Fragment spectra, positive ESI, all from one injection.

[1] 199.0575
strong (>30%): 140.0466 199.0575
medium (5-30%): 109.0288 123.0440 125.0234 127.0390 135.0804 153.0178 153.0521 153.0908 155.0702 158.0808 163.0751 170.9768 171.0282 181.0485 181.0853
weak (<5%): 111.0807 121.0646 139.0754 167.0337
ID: By mass alone: 127.0390 C6H7O3+, 125.0234 C6H5O3+. Elutes at 0.6 min.

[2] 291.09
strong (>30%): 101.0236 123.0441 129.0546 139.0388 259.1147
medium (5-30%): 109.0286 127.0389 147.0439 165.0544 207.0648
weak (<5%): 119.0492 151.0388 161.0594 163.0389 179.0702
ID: By mass alone: 123.0441 C7H7O2+, 109.0286 C6H5O2+, 101.0236 C4H5O3+. Elutes at 0.6 min.

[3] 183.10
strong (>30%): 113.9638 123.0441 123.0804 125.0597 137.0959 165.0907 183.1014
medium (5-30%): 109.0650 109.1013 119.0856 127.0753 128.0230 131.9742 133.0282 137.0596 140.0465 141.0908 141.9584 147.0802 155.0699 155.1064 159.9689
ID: By mass alone: 125.0597 C7H9O2+, 123.0804 C8H11O+, 123.0441 C7H7O2+, 119.0856 C9H11+, 109.1013 C8H13+, 109.0650 C7H9O+. Elutes at 0.6 min.

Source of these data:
Organisms in the study include: Homo sapiens, Felis catus
Mass spectrometer: qExactive
Sample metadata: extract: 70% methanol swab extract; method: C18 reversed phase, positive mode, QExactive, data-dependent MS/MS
Title: Fermentation Festival Samples GNPS
